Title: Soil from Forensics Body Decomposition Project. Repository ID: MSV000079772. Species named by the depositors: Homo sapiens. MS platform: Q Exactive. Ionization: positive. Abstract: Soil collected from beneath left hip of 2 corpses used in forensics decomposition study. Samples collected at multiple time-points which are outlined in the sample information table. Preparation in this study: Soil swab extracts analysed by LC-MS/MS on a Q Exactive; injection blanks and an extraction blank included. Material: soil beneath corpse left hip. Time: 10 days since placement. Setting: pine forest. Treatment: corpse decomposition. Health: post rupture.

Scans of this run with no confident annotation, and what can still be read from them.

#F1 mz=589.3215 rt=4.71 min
227.127   1000 C12H19O4+
189.112   566 C9H17O4+
125.096   540 C8H13O+
213.112   447 C11H17O4+
401.217   430 C20H33O8+ (loss of C9H16O4)
383.206   374 C20H31O7+
97.102   340 C7H13+
175.096   314 C8H15O4+
83.086   272 C6H11+
397.222   225 C21H33O7+ (loss of C8H16O5)
415.232   224 C21H35O8+ (loss of C8H14O4)
153.091   200 C9H13O2+
553.301   181 C29H45O10+ (loss of 2 H2O)
111.081   159 C7H11O+
Annotation: Ion formula probably C29H49O12+.

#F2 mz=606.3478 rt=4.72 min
227.128   1000 C12H19O4+
401.217   557 C20H33O8+
189.112   468 C9H17O4+
383.206   446 C20H31O7+
213.112   438 C11H17O4+
125.096   426 C8H13O+
415.232   279 C21H35O8+ (loss of C8H17NO4)
571.312   272 C29H47O11+ (loss of H2O + NH3)
553.300   255 C29H45O10+ (loss of 2 H2O + NH3)
97.102   224 C7H13+
175.097   223 C8H15O4+
397.221   214 C21H33O7+
83.086   185 C6H11+
402.220   153
Annotation: Ion formula probably C29H52NO12+.

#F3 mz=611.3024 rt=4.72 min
611.302   1000 C29H48NaO12+ (precursor)
423.198   202 C20H32NaO8+ (loss of C9H16O4)
211.094   156 C9H16NaO4+
437.214   97 C21H34NaO8+ (loss of C8H14O4)
125.096   74 C8H13O+
197.081   73 C10H13O4+
227.128   73 C12H19O4+
356.072   58 C13H17NaO10+•
91.058   57
355.071   53
424.209   43
189.115   43
97.102   40
213.115   35
Annotation: Ion formula probably C29H48NaO12+.

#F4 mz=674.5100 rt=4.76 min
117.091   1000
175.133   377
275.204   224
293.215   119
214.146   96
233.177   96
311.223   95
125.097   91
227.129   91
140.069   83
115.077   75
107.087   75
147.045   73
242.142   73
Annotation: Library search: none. No formula scored well. By mass alone: 125.097 C8H13O+, 115.077 C6H11O2+, 107.087 C8H11+.

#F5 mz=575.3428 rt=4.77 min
189.112   1000 C9H17O4+
125.096   943 C8H13O+
227.127   861 C12H19O4+
97.102   635 C7H13+
387.237   503 C20H35O7+ (loss of C9H16O4)
369.227   420 C20H33O6+
415.232   253 C21H35O8+ (loss of C8H16O3)
539.321   222 C29H47O9+ (loss of 2 H2O)
245.138   220 C12H21O5+
107.087   196
171.104   183
388.241   163
557.329   163
83.086   155 C6H11+
Annotation: Ion formula probably C29H51O11+.

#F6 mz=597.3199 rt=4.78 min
597.323   1000 C29H50NaO11+ (precursor)
409.219   231 C20H34NaO7+ (loss of C9H16O4)
211.094   99 C9H16NaO4+
227.132   77
125.098   71
437.215   67 C21H34NaO8+ (loss of C8H16O3)
183.102   58 C10H15O3+
575.353   54
97.103   49
410.231   47
189.115   38
140.070   34
79.055   19 C6H7+
286.158   19
Annotation: Ion formula probably C29H50NaO11+.

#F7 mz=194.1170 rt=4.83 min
194.117   1000 C11H16NO2+ (precursor)
167.070   555
135.044   485 C8H7O2+ (loss of C3H9N)
95.050   369 C6H7O+ (loss of C5H9NO)
149.060   114 C9H9O2+ (loss of C2H7N)
113.964   89
89.060   74
123.081   54 C8H11O+ (loss of C3H5NO)
131.974   52
136.047   44
121.029   37 C7H5O2+ (loss of C4H11N)
168.074   33
107.049   33 C7H7O+ (loss of C4H9NO)
135.080   28 C9H11O+ (loss of C2H5NO)
Annotation: Ion formula C11H16NO2+; adduct and structure open.

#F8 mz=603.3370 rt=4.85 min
227.128   1000 C12H19O4+
189.112   665 C9H17O4+
125.096   635 C8H13O+
397.222   456 C21H33O7+
415.232   455 C21H35O8+ (loss of C9H16O4)
97.102   423 C7H13+
153.091   243 C9H13O2+
228.131   156
171.101   142 C9H15O3+
416.235   130
567.316   130 C30H47O10+ (loss of 2 H2O)
398.225   127
107.086   125 C8H11+
245.138   121 C12H21O5+
Annotation: Ion formula probably C30H51O12+.

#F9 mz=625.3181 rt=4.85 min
625.319   1000 C30H50NaO12+ (precursor)
437.214   265 C21H34NaO8+ (loss of C9H16O4)
211.094   223 C9H16NaO4+
227.127   109 C12H19O4+
438.217   76
125.096   71 C8H13O+
97.102   50 C7H13+
189.112   45 C9H17O4+
212.101   24
249.110   14 C12H18NaO4+
228.131   14
107.086   13 C8H11+
83.086   13 C6H11+
439.227   12
Annotation: Ion formula probably C30H50NaO12+.

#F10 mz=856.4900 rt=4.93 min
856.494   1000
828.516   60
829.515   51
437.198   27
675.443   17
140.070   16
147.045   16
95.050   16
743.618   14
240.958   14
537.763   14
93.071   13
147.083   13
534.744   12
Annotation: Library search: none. No formula scored well. By mass alone: 95.050 C6H7O+, 93.071 C7H9+.

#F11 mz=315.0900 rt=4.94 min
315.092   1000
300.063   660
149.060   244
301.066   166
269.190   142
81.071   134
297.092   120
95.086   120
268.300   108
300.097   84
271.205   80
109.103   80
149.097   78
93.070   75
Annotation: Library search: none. No formula scored well. By mass alone: 95.086 C7H11+, 93.070 C7H9+, 81.071 C6H9+.

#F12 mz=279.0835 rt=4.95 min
262.081   1000 C12H15NaO5+•
279.083   301 C12H16NaO6+ (precursor)
263.084   246
135.080   31
264.081   23
Annotation: C12H16NaO6+; most likely C12H16O6 as [M+Na]+. No structure assigned.

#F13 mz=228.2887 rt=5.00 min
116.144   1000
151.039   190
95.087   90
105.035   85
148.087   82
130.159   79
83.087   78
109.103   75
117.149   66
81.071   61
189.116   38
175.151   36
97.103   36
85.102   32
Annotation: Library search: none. No formula scored well.

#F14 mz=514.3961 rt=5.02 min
89.060   1000 C4H9O2+
133.086   546 C6H13O3+
85.102   202 C6H13+
177.112   172 C8H17O4+
198.978   145
497.374   138
215.203   111
200.240   100
107.087   94
109.103   75
117.092   66
221.140   58 C10H21O5+
371.230   54 C16H35O9+ (loss of C9H21N)
95.087   52 C7H11+
Annotation: [M+NH4]+ of C25H52O9; best candidate, uncertain: CCCCCCCCCOCCOCCOCCOCCOCCOCCOCCOCCO.
Chance of each structure for C25H52O9 [M+NH4]+: 0.61 CCCCCCCCCOCCOCCOCCOCCOCCOCCOCCOCCO; 0.39 something else

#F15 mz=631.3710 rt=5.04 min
227.127   1000 C12H19O4+
189.112   652 C9H17O4+
125.096   628 C8H13O+
255.159   587 C14H23O4+
425.253   524 C23H37O7+
97.102   463 C7H13+
415.232   415 C21H35O8+
443.264   403 C23H39O8+ (loss of C9H16O4)
217.147   384
135.117   329 C10H15+
339.250   284
153.091   280 C9H13O2+
595.346   233 C32H51O10+ (loss of 2 H2O)
397.221   229 C21H33O7+
Annotation: Ion formula probably C32H55O12+. Another ion of the same compound would help confirm this.

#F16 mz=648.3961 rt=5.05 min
227.128   1000 C12H19O4+
125.096   619 C8H13O+
189.112   587 C9H17O4+
425.252   539 C23H37O7+
443.263   529 C23H39O8+
415.233   519 C21H35O8+
255.159   495 C14H23O4+
217.143   375 C11H21O4+
595.345   314 C32H51O10+ (loss of 2 H2O + NH3)
97.102   299 C7H13+
613.357   288 C32H53O11+ (loss of H2O + NH3)
135.117   287 C10H15+
397.222   246 C21H33O7+
107.087   217
Annotation: Ion formula probably C32H58NO12+.

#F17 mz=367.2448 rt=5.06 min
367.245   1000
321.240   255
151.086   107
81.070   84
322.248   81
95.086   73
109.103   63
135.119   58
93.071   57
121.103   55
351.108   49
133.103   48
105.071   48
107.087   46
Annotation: Ion formula probably C19H36NaO5+. This scan alone may not settle the call.

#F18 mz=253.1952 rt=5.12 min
253.195   1000 C19H25+ (precursor)
83.086   986 C6H11+ (loss of C13H14)
95.086   915 C7H11+ (loss of C12H14)
81.070   876 C6H9+ (loss of C13H16)
219.211   829
97.102   755 C7H13+ (loss of C12H12)
135.117   720 C10H15+ (loss of C9H10)
149.133   697 C11H17+ (loss of C8H8)
121.101   653 C9H13+ (loss of C10H12)
109.102   583 C8H13+ (loss of C11H12)
107.086   553 C8H11+ (loss of C11H14)
93.070   465 C7H9+ (loss of C12H16)
125.096   413
237.221   408
Annotation: Ion formula C19H25+; adduct and structure open. This scan alone may not settle the call.

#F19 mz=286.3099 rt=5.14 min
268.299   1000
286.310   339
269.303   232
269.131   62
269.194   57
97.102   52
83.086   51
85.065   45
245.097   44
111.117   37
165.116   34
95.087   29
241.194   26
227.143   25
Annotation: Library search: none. Candidate ion formulas, none certain: C18H40NO+ 0.91. The first would be C18H39NO as [M+H]+. Under C18H40NO+: peaks explained: 268.299 C18H38N+, 97.102 C7H13+, 85.065 C5H9O+, 83.086 C6H11+. Losses from the precursor: H2O to 268.299.

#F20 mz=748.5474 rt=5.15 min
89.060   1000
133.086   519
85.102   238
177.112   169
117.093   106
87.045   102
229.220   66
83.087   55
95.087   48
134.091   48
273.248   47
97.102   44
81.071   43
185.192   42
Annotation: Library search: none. No formula scored well. By mass alone: 89.060 C4H9O2+, 85.102 C6H13+.

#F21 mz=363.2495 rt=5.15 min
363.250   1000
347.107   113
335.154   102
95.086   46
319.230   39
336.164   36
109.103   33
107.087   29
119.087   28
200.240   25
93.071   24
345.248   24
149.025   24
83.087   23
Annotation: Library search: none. No formula scored well. By mass alone: 119.087 C9H11+, 95.086 C7H11+, 83.087 C6H11+.

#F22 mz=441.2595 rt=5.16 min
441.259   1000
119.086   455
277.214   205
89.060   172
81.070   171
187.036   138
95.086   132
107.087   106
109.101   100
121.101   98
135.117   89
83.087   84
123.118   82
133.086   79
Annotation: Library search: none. No formula scored well. By mass alone: 135.117 C10H15+, 121.101 C9H13+, 119.086 C9H11+, 109.101 C8H13+, 95.086 C7H11+, 89.060 C4H9O2+, 81.070 C6H9+.

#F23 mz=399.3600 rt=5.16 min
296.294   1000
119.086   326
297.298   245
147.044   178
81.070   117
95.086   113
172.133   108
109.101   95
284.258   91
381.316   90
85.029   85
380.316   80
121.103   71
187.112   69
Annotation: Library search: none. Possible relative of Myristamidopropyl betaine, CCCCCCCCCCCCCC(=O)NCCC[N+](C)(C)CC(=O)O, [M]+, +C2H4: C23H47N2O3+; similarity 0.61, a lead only. Candidate ion formulas, none certain: C23H47N2O3+ 0.13. By mass alone: 119.086 C9H11+, 109.101 C8H13+, 95.086 C7H11+, 85.029 C4H5O2+, 81.070 C6H9+.

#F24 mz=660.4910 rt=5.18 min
89.060   1000 C4H9O2+
133.086   518 C6H13O3+
85.102   222 C6H13+
177.115   169 C11H15NO+•
87.045   84 C4H7O2+
229.217   80 C14H29O2+
117.091   77 C6H13O2+
81.070   76 C6H9+
95.086   69 C7H11+
107.087   60
83.087   48
273.247   47
121.103   46
447.357   44
Annotation: Tentatively CCCCCCCCCCOCCOCCOCCOCCOCCOCCOCCOCCOCCOCCOCCO or a related isomer (C32H66O12, [M+NH4]+). Likely class: Organooxygen compounds.
Chance of each structure for C32H66O12 [M+NH4]+: 0.55 CCCCCCCCCCOCCOCCOCCOCCOCCOCCOCCOCCOCCOCCOCCO; 0.45 something else

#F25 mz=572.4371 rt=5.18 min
89.060   1000 C4H9O2+
133.086   540 C6H13O3+
85.102   241 C6H13+
177.112   179 C8H17O4+
229.216   91 C14H29O2+
555.409   86 C28H59O10+ (loss of NH3)
117.091   71 C6H13O2+
273.242   55 C16H33O3+
87.044   55 C4H7O2+
90.063   51
313.274   45 C19H37O3+
141.164   43 C10H21+
185.190   43 C12H25O+
134.089   42
Annotation: Tentatively CCCCCCCCCCOCCOCCOCCOCCOCCOCCOCCOCCOCCO or a related isomer (C28H58O10, [M+NH4]+). Likely class: Organooxygen compounds.
Chance of each structure for C28H58O10 [M+NH4]+: 0.51 CCCCCCCCCCOCCOCCOCCOCCOCCOCCOCCOCCOCCO; 0.04 CC(C)CCCCCCCOCCOCCOCCOCCOCCOCCOCCOCCOCCO; 0.45 something else

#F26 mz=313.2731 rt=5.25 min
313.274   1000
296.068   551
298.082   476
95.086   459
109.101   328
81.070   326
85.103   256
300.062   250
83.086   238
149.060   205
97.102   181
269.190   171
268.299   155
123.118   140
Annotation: Ion formula C19H37O3+; adduct and structure open.

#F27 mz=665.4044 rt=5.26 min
177.055   1000 C10H9O3+
195.065   271 C10H11O4+
201.164   219 C15H21+
435.325   219 C30H43O2+
145.028   177 C9H5O2+
189.164   162 C14H21+
187.148   128 C14H19+
119.086   125 C9H11+
175.148   125 C13H19+
95.086   124 C7H11+
178.058   114
409.309   110 C28H41O2+
407.331   104 C29H43O+
135.117   99 C10H15+
Annotation: Tentatively 3-O-trans-Feruloyleuscaphic acid, COc1cc(C=CC(=O)OC2C(O)CC3(C)C(CCC4(C)C3CC=C3C5C(C(=O)O)(CCC(C)C5(C)O)CCC34C)C2(C)C)ccc1O or a related isomer (C40H56O8, [M+H]+). Likely class: Prenol lipids.
Chance of each structure for C40H56O8 [M+H]+: 0.14 3-O-trans-Feruloyleuscaphic acid, COc1cc(C=CC(=O)OC2C(O)CC3(C)C(CCC4(C)C3CC=C3C5C(C(=O)O)(CCC(C)C5(C)O)CCC34C)C2(C)C)ccc1O; 0.13 COc1cc(C=CC(=O)OCC2(C)C(O)CCC3(C)C2CCC2(C)C3CC=C3C4C(C(=O)O)(CCC(C)C4(C)O)CCC32C)ccc1O; 0.73 something else

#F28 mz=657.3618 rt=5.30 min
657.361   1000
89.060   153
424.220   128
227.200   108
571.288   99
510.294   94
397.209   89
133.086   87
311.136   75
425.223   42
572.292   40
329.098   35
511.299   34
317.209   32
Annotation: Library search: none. No formula scored well. By mass alone: 89.060 C4H9O2+.

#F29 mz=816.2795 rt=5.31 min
309.075   1000 C18H13O5+
91.055   520 C7H7+
291.065   275 C18H11O4+
310.078   197
399.122   146 C25H19O5+
215.034   101 C12H7O4+
321.075   86 C19H13O5+
292.068   50
400.126   45
92.058   40
308.068   35
303.065   22
427.117   21
Annotation: Ion formula probably C50H42NO10+.
Chance of each structure for C50H38O10 [M+NH4]+: 0.45 O=C(Cc1ccccc1)Oc1c(OC(=O)Cc2ccccc2)c(-c2ccc(O)cc2)c(OC(=O)Cc2ccccc2)c(OC(=O)Cc2ccccc2)c1-c1ccc(O)cc1; 0.55 something else
